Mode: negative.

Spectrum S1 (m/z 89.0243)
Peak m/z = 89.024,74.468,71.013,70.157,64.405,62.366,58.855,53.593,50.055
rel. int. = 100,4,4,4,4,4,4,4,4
Composition C3H5O3-; not identified further. This scan alone may not settle the call. Retention 461 s. CE 35.

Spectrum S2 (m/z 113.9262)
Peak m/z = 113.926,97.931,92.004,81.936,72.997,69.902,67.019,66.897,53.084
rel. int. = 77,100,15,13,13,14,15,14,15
Reads as inorganic or metal-containing ion. This scan alone may not settle the call. Retention 469 s. CE 35.

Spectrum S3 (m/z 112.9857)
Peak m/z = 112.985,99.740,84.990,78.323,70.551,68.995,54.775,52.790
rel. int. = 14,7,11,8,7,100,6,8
[M-H]- of C2HF3O2, probably Trifluoroacetic acid, O=C(O)C(F)(F)F. Retention 470 s. CE 35.
Annotated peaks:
112.985: C2F3O2- (precursor)
84.990: CF3O- (CO lost)
68.995: CF3- (CO2 lost)
Chance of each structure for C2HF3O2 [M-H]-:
0.81 Trifluoroacetic acid, O=C(O)C(F)(F)F
0.19 not listed

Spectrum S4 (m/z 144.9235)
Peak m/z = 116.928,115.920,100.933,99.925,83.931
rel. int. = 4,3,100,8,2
Reads as inorganic or metal-containing ion. Retention 472 s. CE 35.

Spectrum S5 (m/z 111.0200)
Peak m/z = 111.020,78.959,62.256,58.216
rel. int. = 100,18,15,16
Ion formula probably C4H3N2O2-. This scan alone may not settle the call. Retention 467 s. CE 35.

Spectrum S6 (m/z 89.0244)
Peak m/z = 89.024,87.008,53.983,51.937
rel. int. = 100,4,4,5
Likely formula C3H6O3 ([M-H]-, ion C3H5O3-). Retention 471 s. CE 35.

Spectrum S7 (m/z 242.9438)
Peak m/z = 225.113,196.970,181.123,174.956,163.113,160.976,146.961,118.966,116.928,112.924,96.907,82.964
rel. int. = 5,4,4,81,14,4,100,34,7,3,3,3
Reads as inorganic or metal-containing ion. This scan alone may not settle the call. Retention 465 s. CE 35.

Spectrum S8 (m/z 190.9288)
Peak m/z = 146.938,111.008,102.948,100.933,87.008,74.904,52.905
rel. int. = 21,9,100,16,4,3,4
Reads as inorganic or metal-containing ion. Retention 469 s. CE 35.

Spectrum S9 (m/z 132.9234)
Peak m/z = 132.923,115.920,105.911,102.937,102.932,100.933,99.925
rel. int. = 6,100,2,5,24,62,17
Reads as inorganic or metal-containing ion. Retention 461 s. CE 35.

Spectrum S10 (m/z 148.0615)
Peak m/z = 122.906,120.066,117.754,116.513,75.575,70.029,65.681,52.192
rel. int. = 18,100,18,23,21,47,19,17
Likely formula C5H11NO4 ([M-H]-, ion C5H10NO4-). This scan alone may not settle the call. Retention 469 s. CE 35.
Annotated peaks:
120.066: C4H10NO3- (CO lost)
70.029: C3H4NO- (C2H6O3 lost)
Chance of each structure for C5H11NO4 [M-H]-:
0.39 N-[1,3-dihydroxy-2-(hydroxymethyl)propan-2-yl]formamide, O=CNC(CO)(CO)CO
0.04 N-(2,3,4-trihydroxybutyl)formamide, O=CNCC(O)C(O)CO
0.57 not listed

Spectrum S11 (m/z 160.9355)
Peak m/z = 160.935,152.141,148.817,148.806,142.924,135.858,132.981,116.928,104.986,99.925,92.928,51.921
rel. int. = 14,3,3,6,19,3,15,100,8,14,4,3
Reads as inorganic or metal-containing ion. Retention 462 s. CE 35.

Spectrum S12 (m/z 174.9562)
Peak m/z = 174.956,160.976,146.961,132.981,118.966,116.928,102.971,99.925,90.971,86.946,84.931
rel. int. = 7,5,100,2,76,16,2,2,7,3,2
Likely calcium adduct ion: CaC3H3O6-. Retention 470 s. CE 35.

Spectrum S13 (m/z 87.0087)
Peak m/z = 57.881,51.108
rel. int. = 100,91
Ion formula probably C3H3O3-. This scan alone may not settle the call. Much of the strong signal is not assigned to this ion. Retention 464 s. CE 35.

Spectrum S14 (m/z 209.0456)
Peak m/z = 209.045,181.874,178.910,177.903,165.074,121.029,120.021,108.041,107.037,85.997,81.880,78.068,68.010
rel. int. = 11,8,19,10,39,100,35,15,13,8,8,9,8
Ion formula probably C10H9O5-. This scan alone may not settle the call. Retention 467 s. CE 35.
Annotated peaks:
209.045: C10H9O5- (precursor)
121.029: C7H5O2- (C3H4O3 lost)
120.021: C7H4O2-•

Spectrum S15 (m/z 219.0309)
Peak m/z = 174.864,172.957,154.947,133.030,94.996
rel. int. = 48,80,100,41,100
Reads as inorganic or metal-containing ion. Retention 470 s. CE 35.

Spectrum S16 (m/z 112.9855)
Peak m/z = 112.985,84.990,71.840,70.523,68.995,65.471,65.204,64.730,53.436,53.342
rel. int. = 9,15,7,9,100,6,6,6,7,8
[M-H]- of C2HF3O2, probably Trifluoroacetic acid, O=C(O)C(F)(F)F. Retention 465 s. CE 35.
Annotated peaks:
112.985: C2F3O2- (precursor)
84.990: CF3O- (CO lost)
68.995: CF3- (CO2 lost)
Chance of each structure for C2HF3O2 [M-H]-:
0.81 Trifluoroacetic acid, O=C(O)C(F)(F)F
0.19 not listed

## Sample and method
Species: Homo sapiens
Mass spectrometer: Thermo Fusion Tribrid Orbitrap
Study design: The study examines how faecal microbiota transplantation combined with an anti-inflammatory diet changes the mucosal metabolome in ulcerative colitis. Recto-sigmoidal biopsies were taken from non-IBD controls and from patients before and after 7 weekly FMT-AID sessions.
Treatment: after FMT-AID
Clinical group: ulcerative colitis
Material: colon biopsy
Sample metadata: factor: Post-FMT; sample source: Biopsy
Project: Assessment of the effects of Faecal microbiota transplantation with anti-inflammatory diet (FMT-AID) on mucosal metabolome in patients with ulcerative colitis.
